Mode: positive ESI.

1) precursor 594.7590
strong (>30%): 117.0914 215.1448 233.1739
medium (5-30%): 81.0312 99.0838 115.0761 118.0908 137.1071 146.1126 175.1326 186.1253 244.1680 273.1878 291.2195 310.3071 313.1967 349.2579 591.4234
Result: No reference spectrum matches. Formula: undetermined. By mass alone: 137.1071 C8H13N2+, 115.0761 C6H11O2+. It comes off at 9.0 min.

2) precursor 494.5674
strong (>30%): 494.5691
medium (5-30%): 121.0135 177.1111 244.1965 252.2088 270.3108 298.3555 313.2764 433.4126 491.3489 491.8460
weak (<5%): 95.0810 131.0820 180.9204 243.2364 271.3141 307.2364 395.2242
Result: Ion formula probably C34H72N+. A better scan would help confirm this. It comes off at 7.6 min.

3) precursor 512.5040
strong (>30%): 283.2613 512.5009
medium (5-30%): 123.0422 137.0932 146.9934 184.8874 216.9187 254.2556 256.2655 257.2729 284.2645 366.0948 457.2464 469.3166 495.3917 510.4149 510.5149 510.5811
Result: Ion formula probably C32H66NO3+. It comes off at 9.8 min.

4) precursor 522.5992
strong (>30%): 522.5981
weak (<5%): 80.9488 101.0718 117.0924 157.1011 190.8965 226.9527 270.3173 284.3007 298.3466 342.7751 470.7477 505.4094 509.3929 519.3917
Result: Ion formula probably C36H76N+. It comes off at 9.3 min.

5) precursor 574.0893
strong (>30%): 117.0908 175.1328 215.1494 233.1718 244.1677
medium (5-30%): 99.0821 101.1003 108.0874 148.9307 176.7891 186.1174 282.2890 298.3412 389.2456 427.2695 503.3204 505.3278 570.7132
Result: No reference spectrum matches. Formula: undetermined. It comes off at 8.9 min.

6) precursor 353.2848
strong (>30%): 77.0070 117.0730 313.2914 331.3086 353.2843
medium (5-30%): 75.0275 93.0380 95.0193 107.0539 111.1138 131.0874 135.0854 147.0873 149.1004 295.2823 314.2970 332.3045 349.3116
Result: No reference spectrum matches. Formula: undetermined. It comes off at 7.8 min.

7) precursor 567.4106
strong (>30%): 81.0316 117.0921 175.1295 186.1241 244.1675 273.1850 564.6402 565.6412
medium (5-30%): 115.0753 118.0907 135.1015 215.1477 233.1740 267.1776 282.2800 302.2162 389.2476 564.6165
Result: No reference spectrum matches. Formula: undetermined. By mass alone: 135.1015 C6H15O3+, 117.0921 C6H13O2+. It comes off at 8.7 min.

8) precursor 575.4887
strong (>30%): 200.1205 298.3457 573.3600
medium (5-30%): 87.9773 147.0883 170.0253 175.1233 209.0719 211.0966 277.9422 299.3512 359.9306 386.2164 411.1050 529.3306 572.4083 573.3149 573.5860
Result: Ion formula probably C34H68KN2O2+. This ion alone may not settle the call. It comes off at 10.5 min.

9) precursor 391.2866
strong (>30%): 149.0246 [C8H5O3+] 167.0330 [C8H7O4+]
medium (5-30%): 85.1032 90.9772 113.1318 [C8H17+] 114.1326 150.0294 151.0250 184.8920 193.0742 252.8714 365.9207 389.1827 389.2510 389.3403
weak (<5%): 279.1645 388.0085 389.0931
Result: Likely formula C24H38O4 ([M+H]+, ion C24H39O4+). Estimated probability 0.90. It comes off at 8.3 min.

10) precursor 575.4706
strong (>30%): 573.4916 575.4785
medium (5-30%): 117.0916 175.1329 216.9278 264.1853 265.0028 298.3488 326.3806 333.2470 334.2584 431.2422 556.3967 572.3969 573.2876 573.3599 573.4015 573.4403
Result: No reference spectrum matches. Formula: undetermined. It comes off at 9.4 min.

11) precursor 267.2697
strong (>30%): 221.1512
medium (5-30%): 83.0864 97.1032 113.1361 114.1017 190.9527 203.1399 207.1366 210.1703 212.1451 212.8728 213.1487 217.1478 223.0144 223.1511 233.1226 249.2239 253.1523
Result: Ion formula probably C18H35O+. A better scan would help confirm this. Much of the strong signal is not assigned to this ion. It comes off at 7.2 min.

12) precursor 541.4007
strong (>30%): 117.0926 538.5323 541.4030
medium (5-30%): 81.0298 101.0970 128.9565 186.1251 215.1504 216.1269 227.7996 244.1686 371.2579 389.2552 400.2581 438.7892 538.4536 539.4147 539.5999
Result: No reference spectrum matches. Formula: undetermined. By mass alone: 101.0970 C6H13O+. It comes off at 8.5 min.

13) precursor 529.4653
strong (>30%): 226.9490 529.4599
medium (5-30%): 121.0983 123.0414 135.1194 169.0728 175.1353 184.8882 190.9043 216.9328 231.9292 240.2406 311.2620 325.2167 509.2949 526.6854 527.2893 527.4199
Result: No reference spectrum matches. Formula: undetermined. It comes off at 9.0 min.

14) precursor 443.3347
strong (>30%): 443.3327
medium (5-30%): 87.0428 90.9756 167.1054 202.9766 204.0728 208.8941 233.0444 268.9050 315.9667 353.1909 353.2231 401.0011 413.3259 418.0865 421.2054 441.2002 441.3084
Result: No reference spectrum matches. Formula: undetermined. Losses from the precursor: CH2O to 413.3259. By mass alone: 87.0428 C4H7O2+. It comes off at 9.8 min.

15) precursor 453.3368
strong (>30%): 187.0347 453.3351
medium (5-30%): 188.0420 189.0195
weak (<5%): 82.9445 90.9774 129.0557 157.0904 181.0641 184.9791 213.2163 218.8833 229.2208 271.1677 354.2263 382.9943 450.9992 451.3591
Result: Ion formula probably C30H45O3+. It comes off at 8.6 min.

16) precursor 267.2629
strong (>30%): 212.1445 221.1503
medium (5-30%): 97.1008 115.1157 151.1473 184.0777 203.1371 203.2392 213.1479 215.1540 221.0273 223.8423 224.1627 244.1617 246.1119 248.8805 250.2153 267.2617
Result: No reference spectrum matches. Formula: undetermined. It comes off at 7.2 min.

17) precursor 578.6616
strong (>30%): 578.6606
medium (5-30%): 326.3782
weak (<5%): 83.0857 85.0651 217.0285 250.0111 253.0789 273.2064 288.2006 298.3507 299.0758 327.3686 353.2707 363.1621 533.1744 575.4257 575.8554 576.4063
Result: Ion formula probably C40H84N+. It comes off at 7.0 min.

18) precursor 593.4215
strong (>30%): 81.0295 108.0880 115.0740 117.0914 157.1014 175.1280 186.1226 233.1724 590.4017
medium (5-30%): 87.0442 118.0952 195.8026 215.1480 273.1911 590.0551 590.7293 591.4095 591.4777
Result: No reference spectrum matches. Formula: undetermined. By mass alone: 157.1014 C12H13+, 87.0442 C4H7O2+. It comes off at 9.1 min.

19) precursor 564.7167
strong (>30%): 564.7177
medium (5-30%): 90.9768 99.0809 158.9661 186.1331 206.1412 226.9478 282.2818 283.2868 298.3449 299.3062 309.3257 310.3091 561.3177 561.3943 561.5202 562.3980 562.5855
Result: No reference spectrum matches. Formula: undetermined. It comes off at 9.3 min.

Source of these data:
MS platform: impact
Run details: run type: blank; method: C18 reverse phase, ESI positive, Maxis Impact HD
Data set: Malawi Legume Study
MassIVE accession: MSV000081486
